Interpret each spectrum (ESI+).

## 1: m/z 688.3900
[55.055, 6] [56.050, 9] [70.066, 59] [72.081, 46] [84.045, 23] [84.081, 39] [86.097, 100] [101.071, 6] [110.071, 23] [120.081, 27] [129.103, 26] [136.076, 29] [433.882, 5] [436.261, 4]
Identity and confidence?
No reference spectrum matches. No formula scored well. Low-mass fragments fit 136.076 C8H10NO+, 120.081 C8H10N+, 110.071 C5H8N3+, 101.071 C4H9N2O+, 86.097 C5H12N+, 84.081 C5H10N+, 84.045 C4H6NO+, 72.081 C4H10N+, 70.066 C4H8N+, 56.050 C3H6N+, 55.055 C4H7+. Often a marker: 136.076 (tyrosine immonium), 120.081 (phenylalanine immonium), 110.071 (histidine immonium); isomers are possible. Eluted at 295 s.

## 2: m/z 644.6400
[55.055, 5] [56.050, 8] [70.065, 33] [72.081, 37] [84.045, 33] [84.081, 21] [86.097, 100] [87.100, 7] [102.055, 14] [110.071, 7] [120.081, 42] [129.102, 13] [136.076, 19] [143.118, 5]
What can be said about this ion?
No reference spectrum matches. No formula scored well. Low-mass fragments fit 143.118 C7H15N2O+, 120.081 C8H10N+, 110.071 C5H8N3+, 102.055 C4H8NO2+, 86.097 C5H12N+, 84.081 C5H10N+, 84.045 C4H6NO+, 72.081 C4H10N+, 70.065 C4H8N+, 56.050 C3H6N+, 55.055 C4H7+. Often a marker: 120.081 (phenylalanine immonium), 86.097 (leucine or isoleucine immonium), 84.081 (lysine or pipecolate immonium); isomers are possible. Eluted at 314 s.

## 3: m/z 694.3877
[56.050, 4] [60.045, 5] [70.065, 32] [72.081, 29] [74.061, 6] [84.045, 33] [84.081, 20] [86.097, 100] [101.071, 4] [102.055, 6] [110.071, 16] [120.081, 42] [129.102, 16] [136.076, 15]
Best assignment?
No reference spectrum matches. No formula scored well. Low-mass fragments fit 136.076 C8H10NO+, 120.081 C8H10N+, 110.071 C5H8N3+, 102.055 C4H8NO2+, 86.097 C5H12N+, 84.081 C5H10N+, 84.045 C4H6NO+, 74.061 C3H8NO+, 72.081 C4H10N+, 70.065 C4H8N+. Often a marker: 136.076 (tyrosine immonium), 120.081 (phenylalanine immonium), 110.071 (histidine immonium); isomers are possible. Eluted at 320 s.

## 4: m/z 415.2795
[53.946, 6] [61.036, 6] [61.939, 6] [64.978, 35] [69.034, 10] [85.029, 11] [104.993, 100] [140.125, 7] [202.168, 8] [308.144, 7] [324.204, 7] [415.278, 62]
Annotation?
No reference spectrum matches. No formula scored well. Low-mass fragments fit 85.029 C4H5O2+, 69.034 C4H5O+. Eluted at 543 s.

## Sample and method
Sample origin: Mus musculus
Acquired on: Q Exactive
Preparation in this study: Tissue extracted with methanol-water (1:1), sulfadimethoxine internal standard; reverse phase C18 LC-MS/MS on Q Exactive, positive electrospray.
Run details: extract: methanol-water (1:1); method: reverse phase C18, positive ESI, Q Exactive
Title: ABX 3D Mouse Plates 1-16
MassIVE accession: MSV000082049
